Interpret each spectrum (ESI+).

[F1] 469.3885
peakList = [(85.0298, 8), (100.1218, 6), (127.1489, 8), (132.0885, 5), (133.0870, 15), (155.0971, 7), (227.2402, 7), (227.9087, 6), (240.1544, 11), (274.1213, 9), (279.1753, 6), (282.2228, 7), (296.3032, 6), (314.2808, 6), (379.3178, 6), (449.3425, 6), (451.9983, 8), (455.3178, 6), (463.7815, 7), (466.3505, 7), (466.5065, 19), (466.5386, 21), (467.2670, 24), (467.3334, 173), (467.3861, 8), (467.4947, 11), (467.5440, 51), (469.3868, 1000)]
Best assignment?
Ion formula probably C26H54NaO5+. This ion alone may not settle the call. Retention time: 8.5 min.

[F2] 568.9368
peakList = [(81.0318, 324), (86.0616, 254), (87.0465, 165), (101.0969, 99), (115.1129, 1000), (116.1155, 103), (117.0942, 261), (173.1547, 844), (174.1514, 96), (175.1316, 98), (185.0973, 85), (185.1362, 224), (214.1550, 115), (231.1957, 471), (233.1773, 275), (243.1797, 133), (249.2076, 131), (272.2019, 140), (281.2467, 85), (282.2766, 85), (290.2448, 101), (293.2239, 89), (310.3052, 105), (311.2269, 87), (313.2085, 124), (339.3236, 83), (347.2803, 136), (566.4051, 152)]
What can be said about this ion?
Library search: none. No confident formula. Small ions: 174.1514 C9H20NO2+, 86.0616 C4H8NO+. Retention time: 8.5 min.

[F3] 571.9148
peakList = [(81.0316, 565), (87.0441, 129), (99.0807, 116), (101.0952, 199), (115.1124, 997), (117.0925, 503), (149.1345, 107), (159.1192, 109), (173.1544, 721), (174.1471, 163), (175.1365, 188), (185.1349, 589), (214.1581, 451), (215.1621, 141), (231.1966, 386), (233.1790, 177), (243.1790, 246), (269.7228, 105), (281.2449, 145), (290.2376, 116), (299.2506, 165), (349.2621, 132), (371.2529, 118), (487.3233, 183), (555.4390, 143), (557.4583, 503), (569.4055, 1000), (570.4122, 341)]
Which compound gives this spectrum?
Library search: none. No confident formula. Small ions: 149.1345 C11H17+, 117.0925 C6H13O2+, 87.0441 C4H7O2+. Retention time: 8.5 min.

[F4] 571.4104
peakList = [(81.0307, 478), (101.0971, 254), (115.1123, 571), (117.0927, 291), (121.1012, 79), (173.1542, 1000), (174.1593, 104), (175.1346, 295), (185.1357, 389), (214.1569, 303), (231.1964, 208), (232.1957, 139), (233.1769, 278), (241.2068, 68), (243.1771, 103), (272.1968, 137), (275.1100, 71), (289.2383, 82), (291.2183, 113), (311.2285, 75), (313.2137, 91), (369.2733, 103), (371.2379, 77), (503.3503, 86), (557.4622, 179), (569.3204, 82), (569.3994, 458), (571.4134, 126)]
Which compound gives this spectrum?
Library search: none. Ranked ion formulas (unconfirmed): C29H55N4O7+ (86% of fragment height). Small ions: 117.0927 C6H13O2+. Retention time: 8.6 min.

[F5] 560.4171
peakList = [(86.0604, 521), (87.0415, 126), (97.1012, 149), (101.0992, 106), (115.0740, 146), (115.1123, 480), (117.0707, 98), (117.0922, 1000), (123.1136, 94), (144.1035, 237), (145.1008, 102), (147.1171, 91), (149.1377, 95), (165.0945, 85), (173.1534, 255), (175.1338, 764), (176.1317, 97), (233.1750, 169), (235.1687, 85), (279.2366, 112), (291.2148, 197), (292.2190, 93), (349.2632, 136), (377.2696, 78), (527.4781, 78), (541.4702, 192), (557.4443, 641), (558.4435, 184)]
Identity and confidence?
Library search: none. No confident formula. Small ions: 117.0707 C9H9+, 97.1012 C7H13+, 86.0604 C4H8NO+. Retention time: 8.6 min.

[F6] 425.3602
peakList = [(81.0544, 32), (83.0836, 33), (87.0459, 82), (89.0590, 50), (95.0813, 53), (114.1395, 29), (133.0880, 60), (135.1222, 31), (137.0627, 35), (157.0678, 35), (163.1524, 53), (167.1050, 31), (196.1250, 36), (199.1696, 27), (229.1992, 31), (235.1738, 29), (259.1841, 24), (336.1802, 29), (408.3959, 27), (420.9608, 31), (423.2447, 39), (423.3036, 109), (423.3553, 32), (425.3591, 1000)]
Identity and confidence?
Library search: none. No confident formula. Small ions: 89.0590 C4H9O2+, 87.0459 C4H7O2+. Commonly read as 89.0590 (polyethylene glycol unit), though other structures fit. Retention time: 8.6 min.

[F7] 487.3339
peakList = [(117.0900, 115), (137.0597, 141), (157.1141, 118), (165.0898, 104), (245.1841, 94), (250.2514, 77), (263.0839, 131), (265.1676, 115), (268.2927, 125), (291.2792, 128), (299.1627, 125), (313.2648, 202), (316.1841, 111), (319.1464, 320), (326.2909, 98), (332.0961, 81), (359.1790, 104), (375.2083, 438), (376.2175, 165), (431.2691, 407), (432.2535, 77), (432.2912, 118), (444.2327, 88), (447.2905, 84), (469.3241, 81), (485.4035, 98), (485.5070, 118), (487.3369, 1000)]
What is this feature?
The ion is C30H48O3P+. This scan alone may not settle the call. Retention time: 8.6 min.

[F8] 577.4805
peakList = [(81.0704, 139, "C6H9+"), (95.0852, 87, "C7H11+"), (99.0823, 82, "C6H11O+"), (121.1003, 90), (123.1162, 96), (125.0956, 82), (139.1122, 84, "C9H15O+"), (151.1494, 81, "C11H19+"), (187.1494, 84, "C14H19+"), (263.2419, 92), (265.2178, 121, "C17H29O2+"), (279.2336, 186, "C18H31O2+"), (293.2502, 87, "C19H33O2+"), (391.3547, 110), (403.3625, 149, "C27H47O2+"), (405.3697, 193), (406.3814, 102), (445.3661, 84), (477.3967, 151, "C30H53O4+"), (541.4619, 184, "C36H61O3+ (loss of 2 H2O)"), (542.4699, 79), (557.4597, 402), (558.4606, 115), (559.4747, 1000, "C36H63O4+ (loss of H2O)"), (560.4742, 378), (561.4761, 127), (575.4762, 203), (577.4824, 185)]
Identity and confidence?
Ion formula probably C36H65O5+. This scan alone may not settle the call. Estimated probability 0.85. Retention time: 8.6 min.

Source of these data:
Species: Homo sapiens
MS platform: maXis
Study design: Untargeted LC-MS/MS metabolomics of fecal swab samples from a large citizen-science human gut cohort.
Clinical group: unhealthy (not otherwise specified)
Extract: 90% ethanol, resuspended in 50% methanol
Material: feces
Dataset: AmericanGut3K dataset
